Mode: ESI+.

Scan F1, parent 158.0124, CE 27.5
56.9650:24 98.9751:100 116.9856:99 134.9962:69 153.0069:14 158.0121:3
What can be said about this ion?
Likely calcium adduct ion: CaC4H8NO3+.

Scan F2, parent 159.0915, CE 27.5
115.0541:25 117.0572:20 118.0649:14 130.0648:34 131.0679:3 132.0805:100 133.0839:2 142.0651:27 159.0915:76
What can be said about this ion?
C10H11N2+; most likely C10H10N2 as [M+H]+. No structure assigned.
Annotated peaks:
m/z 115.0541 C9H7+ (loss of CH4N2)
m/z 117.0572 C8H7N+•
m/z 118.0649 C8H8N+ (loss of C2H3N)
m/z 130.0648 C9H8N+ (loss of CH3N)
m/z 132.0805 C9H10N+ (loss of HCN)
m/z 142.0651 C10H8N+ (loss of NH3)
m/z 159.0915 C10H11N2+ (precursor)
Chance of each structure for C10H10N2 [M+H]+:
1,2,3,4-tetrahydropyrrolo[2,3-b]indole, c1ccc2c3c([nH]c2c1)NCC3 15%
something else 85%

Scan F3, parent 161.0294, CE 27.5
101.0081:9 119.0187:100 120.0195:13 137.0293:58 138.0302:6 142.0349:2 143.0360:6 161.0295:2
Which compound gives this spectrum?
Likely magnesium adduct ion: MgC4H9O5+.

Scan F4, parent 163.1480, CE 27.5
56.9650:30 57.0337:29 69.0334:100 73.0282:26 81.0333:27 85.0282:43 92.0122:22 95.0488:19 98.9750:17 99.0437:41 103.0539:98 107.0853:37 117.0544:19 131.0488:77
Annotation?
Best ion formula, uncertain: C12H19+. Some main peaks are unassigned, so the spectrum may be mixed.

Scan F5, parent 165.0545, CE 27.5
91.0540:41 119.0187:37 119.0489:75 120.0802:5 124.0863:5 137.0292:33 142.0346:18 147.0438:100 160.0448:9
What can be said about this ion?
Best ion formula, uncertain: C9H9O3+. This spectrum alone may not be enough to confirm it.
Annotated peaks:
m/z 91.0540 C7H7+ (loss of C2H2O3)
m/z 119.0489 C8H7O+ (loss of CH2O2)
m/z 147.0438 C9H7O2+ (loss of H2O)

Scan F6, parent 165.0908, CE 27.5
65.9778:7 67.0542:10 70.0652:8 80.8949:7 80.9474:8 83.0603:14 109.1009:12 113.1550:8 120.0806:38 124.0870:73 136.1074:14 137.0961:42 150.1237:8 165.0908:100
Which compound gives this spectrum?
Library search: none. Formula: undetermined. Precursor loses CO to 137.0961. Small ions: 137.0961 C9H13O+, 124.0870 C6H10N3+, 120.0806 C8H10N+, 109.1009 C8H13+, 70.0652 C4H8N+, 67.0542 C5H7+.

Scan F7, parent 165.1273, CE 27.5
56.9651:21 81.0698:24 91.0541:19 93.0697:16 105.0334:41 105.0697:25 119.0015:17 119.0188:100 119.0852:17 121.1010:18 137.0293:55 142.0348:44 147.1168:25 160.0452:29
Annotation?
Composition C11H17O+; not identified further. Some main peaks are unassigned, so the spectrum may be mixed.

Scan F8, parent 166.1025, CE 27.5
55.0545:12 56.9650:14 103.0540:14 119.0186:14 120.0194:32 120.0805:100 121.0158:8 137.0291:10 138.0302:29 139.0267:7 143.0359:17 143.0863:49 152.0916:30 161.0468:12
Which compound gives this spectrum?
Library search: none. Formula: undetermined.

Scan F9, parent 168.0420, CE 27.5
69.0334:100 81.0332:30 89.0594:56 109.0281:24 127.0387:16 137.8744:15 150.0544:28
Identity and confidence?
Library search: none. Candidate ion formulas, none certain: C4H11NO4P+ (score 0.68, explains 78%). Small ions: 89.0594 C4H9O2+, 69.0334 C4H5O+.

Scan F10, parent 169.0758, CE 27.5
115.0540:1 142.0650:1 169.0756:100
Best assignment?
[M+H]+ of C11H8N2; best candidate, uncertain: Norharman, c1ccc2c(c1)[nH]c1cnccc12.
Annotated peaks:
m/z 115.0540 C9H7+ (loss of C2H2N2)
m/z 142.0650 C10H8N+ (loss of HCN)
m/z 169.0756 C11H9N2+ (precursor)
Chance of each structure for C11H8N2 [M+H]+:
Norharman, c1ccc2c(c1)[nH]c1cnccc12 54%
5-Carboline, c1ccc2c(c1)[nH]c1ccncc12 4%
something else 42%

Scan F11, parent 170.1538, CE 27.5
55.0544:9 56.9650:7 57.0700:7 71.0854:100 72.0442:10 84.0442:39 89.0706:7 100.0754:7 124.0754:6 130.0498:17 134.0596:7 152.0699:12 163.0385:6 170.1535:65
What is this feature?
C10H20NO+; most likely C10H19NO as [M+H]+. No structure assigned.
Annotated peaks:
m/z 55.0544 C4H7+ (loss of C6H13NO)
m/z 57.0700 C4H9+ (loss of C6H11NO)
m/z 71.0854 C5H11+ (loss of C5H9NO)
m/z 72.0442 C3H6NO+ (loss of C7H14)
m/z 84.0442 C4H6NO+ (loss of C6H14)
m/z 100.0754 C5H10NO+ (loss of C5H10)
m/z 170.1535 C10H20NO+ (precursor)

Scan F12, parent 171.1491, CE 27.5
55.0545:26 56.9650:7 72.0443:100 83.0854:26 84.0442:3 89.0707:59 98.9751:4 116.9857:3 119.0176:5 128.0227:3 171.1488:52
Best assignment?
[M+H]+ of C9H18N2O; best candidate, uncertain: 3-Cyclohexyl-1,1-dimethylurea, CN(C)C(=O)NC1CCCCC1.
Annotated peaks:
m/z 55.0545 C4H7+ (loss of C5H12N2O)
m/z 72.0443 C3H6NO+ (loss of C6H13N)
m/z 83.0854 C6H11+ (loss of C3H8N2O)
m/z 89.0707 C3H9N2O+ (loss of C6H10)
m/z 171.1488 C9H19N2O+ (precursor)
Chance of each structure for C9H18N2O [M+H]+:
3-Cyclohexyl-1,1-dimethylurea, CN(C)C(=O)NC1CCCCC1 55%
something else 45%

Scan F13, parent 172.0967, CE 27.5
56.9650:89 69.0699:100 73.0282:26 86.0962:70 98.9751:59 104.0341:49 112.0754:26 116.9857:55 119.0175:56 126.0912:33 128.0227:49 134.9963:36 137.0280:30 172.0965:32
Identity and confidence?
C8H14NO3+; most likely C8H13NO3 as [M+H]+. No structure assigned.

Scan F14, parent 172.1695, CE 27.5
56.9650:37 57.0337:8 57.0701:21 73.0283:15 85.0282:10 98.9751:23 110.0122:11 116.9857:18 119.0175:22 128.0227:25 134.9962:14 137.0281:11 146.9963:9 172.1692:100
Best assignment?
C10H22NO+; most likely C10H21NO as [M+H]+. No structure assigned. Some main peaks are unassigned, so the spectrum may be mixed.

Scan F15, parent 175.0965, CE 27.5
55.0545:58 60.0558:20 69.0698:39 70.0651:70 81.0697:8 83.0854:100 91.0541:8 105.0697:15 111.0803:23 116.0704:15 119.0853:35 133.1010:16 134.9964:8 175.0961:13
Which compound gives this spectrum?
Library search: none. Formula: undetermined. Precursor loses CH2O2 + H2O to 111.0803. Small ions: 116.0704 C5H10NO2+, 111.0803 C7H11O+, 83.0854 C6H11+, 81.0697 C6H9+, 70.0651 C4H8N+, 69.0698 C5H9+, 55.0545 C4H7+.

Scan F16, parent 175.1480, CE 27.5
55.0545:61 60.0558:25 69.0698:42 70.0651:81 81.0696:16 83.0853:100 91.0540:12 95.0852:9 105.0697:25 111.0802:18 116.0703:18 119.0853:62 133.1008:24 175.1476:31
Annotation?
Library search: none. Formula: undetermined. Precursor loses C3H6 to 133.1008, C4H8 to 119.0853. Small ions: 133.1008 C10H13+, 119.0853 C9H11+, 105.0697 C8H9+, 95.0852 C7H11+, 91.0540 C7H7+, 83.0853 C6H11+, 81.0696 C6H9+, 69.0698 C5H9+, 55.0545 C4H7+.

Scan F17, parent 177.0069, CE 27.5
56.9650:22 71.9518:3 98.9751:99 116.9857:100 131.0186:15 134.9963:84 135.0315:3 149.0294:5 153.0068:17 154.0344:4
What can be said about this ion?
Likely calcium adduct ion: CaC4H9O5+.

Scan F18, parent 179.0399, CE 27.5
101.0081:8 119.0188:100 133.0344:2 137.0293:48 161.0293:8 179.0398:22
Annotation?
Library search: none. Formula: undetermined. Precursor loses C2H2O to 137.0293, C2H4O2 to 119.0188.

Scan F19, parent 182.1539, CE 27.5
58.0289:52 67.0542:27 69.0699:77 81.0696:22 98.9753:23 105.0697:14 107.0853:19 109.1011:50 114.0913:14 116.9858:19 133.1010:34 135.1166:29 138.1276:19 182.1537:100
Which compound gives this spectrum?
C11H20NO+; most likely C11H19NO as [M+H]+. No structure assigned.
Annotated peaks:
m/z 58.0289 C2H4NO+ (loss of C9H16)
m/z 67.0542 C5H7+ (loss of C6H13NO)
m/z 69.0699 C5H9+ (loss of C6H11NO)
m/z 81.0696 C6H9+ (loss of C5H11NO)
m/z 105.0697 C8H9+ (loss of C3H11NO)
m/z 107.0853 C8H11+ (loss of C3H9NO)
m/z 109.1011 C8H13+ (loss of C3H7NO)
m/z 114.0913 C6H12NO+ (loss of C5H8)
m/z 133.1010 C10H13+ (loss of CH7NO)
m/z 135.1166 C10H15+ (loss of CH5NO)
m/z 138.1276 C9H16N+ (loss of C2H4O)
m/z 182.1537 C11H20NO+ (precursor)

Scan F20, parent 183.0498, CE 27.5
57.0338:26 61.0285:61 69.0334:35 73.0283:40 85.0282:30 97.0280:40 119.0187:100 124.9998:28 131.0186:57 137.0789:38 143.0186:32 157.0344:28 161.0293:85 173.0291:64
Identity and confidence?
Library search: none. Formula: undetermined. Small ions: 73.0283 C3H5O2+, 61.0285 C2H5O2+.

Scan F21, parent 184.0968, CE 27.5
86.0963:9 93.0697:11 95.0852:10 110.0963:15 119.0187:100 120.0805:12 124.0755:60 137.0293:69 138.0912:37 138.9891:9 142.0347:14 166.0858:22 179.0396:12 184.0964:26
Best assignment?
Composition C9H14NO3+; not identified further. Some main peaks are unassigned, so the spectrum may be mixed.

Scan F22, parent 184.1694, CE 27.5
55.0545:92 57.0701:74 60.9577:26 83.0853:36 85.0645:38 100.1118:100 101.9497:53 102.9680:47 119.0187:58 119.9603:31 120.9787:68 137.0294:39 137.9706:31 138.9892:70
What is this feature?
C11H22NO+; most likely C11H21NO as [M+H]+. No structure assigned. Some main peaks are unassigned, so the spectrum may be mixed.

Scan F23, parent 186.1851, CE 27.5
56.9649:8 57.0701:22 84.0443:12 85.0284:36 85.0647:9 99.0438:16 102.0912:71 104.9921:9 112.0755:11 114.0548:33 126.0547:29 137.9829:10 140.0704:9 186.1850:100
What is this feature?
[M+H]+ of C11H23NO; a weak lead is N-hexylpentanamide, CCCCCCNC(=O)CCCC or something close to it.

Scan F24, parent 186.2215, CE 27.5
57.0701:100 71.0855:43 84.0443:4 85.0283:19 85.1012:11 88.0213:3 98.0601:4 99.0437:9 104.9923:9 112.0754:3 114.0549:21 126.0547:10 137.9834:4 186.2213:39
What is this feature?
Best ion formula, uncertain: C12H28N+. This spectrum alone may not be enough to confirm it.
Annotated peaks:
m/z 57.0701 C4H9+ (loss of C8H19N)
m/z 71.0855 C5H11+ (loss of C7H17N)
m/z 85.1012 C6H13+ (loss of C6H15N)
m/z 186.2213 C12H28N+ (precursor)

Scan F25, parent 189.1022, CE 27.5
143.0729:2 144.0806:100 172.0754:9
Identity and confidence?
[M+H]+ of C11H12N2O; best candidate, uncertain: N-[2-(1H-indol-3-yl)ethyl]formamide, O=CNCCc1c[nH]c2ccccc12.
Annotated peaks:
m/z 144.0806 C10H10N+ (loss of CH3NO)
m/z 172.0754 C11H10NO+ (loss of NH3)
Chance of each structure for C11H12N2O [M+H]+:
N-[2-(1H-indol-3-yl)ethyl]formamide, O=CNCCc1c[nH]c2ccccc12 52%
N-[1-(1H-indol-3-yl)ethyl]formamide, CC(NC=O)c1c[nH]c2ccccc12 6%
something else 42%

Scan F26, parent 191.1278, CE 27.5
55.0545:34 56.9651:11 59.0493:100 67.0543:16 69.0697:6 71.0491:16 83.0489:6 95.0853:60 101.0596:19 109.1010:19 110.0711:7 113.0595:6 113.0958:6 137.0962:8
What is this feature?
C9H19O4+; most likely C9H18O4 as [M+H]+. No structure assigned.
Annotated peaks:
m/z 55.0545 C4H7+ (loss of C5H12O4)
m/z 59.0493 C3H7O+ (loss of C6H12O3)
m/z 67.0543 C5H7+ (loss of C4H12O4)
m/z 69.0697 C5H9+ (loss of C4H10O4)
m/z 71.0491 C4H7O+ (loss of C5H12O3)
m/z 83.0489 C5H7O+ (loss of C4H12O3)
m/z 95.0853 C7H11+ (loss of C2H8O4)
m/z 101.0596 C5H9O2+ (loss of C4H10O2)
m/z 109.1010 C8H13+ (loss of CH6O4)
m/z 113.0595 C6H9O2+ (loss of C3H10O2)
m/z 113.0958 C7H13O+ (loss of C2H6O3)
m/z 137.0962 C9H13O+ (loss of 3 H2O)

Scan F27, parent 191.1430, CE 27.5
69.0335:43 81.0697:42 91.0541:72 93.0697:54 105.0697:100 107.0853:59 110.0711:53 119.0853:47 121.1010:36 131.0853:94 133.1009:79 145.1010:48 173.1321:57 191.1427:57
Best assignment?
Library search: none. Formula: undetermined. Precursor loses H2O to 173.1321, C2H6O to 145.1010. Small ions: 173.1321 C13H17+, 145.1010 C11H13+, 133.1009 C10H13+, 131.0853 C10H11+, 121.1010 C9H13+, 119.0853 C9H11+, 107.0853 C8H11+, 105.0697 C8H9+, 93.0697 C7H9+, 91.0541 C7H7+, 81.0697 C6H9+, 69.0335 C4H5O+.

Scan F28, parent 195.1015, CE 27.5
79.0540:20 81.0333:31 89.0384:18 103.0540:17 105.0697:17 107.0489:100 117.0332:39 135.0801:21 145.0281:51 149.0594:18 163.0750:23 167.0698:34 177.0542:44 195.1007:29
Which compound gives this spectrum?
C11H15O3+; most likely C11H14O3 as [M+H]+. No structure assigned.
Annotated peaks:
m/z 79.0540 C6H7+ (loss of C5H8O3)
m/z 81.0333 C5H5O+ (loss of C6H10O2)
m/z 89.0384 C7H5+ (loss of C4H10O3)
m/z 103.0540 C8H7+ (loss of C3H8O3)
m/z 105.0697 C8H9+ (loss of C3H6O3)
m/z 107.0489 C7H7O+ (loss of C4H8O2)
m/z 117.0332 C8H5O+ (loss of C3H10O2)
m/z 135.0801 C9H11O+ (loss of C2H4O2)
m/z 149.0594 C9H9O2+ (loss of C2H6O)
m/z 163.0750 C10H11O2+ (loss of CH4O)
m/z 167.0698 C9H11O3+ (loss of C2H4)
m/z 195.1007 C11H15O3+ (precursor)
Chance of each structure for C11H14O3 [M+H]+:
2,6-Dimethoxy-4-(1-propenyl)phenol, CC=Cc1cc(OC)c(O)c(OC)c1 31%
COc1cc2c(c(OC)c1O)CCC2 4%
2,4-dimethoxy-6-[(E)-prop-1-enyl]phenol, CC=Cc1cc(OC)cc(OC)c1O 4%
something else 61%

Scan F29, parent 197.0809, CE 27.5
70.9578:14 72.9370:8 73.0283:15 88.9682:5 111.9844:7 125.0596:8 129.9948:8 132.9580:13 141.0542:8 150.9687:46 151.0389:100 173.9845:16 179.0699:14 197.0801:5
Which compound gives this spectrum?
[M+H]+ of C10H12O4; best candidate, uncertain: beta-Hydroxypropiovanillone, COc1cc(C(=O)CCO)ccc1O.
Annotated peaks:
m/z 73.0283 C3H5O2+ (loss of C7H8O2)
m/z 125.0596 C7H9O2+ (loss of C3H4O2)
m/z 141.0542 C7H9O3+ (loss of C3H4O)
m/z 151.0389 C8H7O3+ (loss of C2H6O)
m/z 179.0699 C10H11O3+ (loss of H2O)
m/z 197.0801 C10H13O4+ (precursor)
Chance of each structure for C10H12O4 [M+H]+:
beta-Hydroxypropiovanillone, COc1cc(C(=O)CCO)ccc1O 61%
something else 39%

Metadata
Study organism: Manihot esculenta
Instrument: Q Exactive
Title: Reference metabolome of Manihot esculenta, several tissues, redundant spectra removed
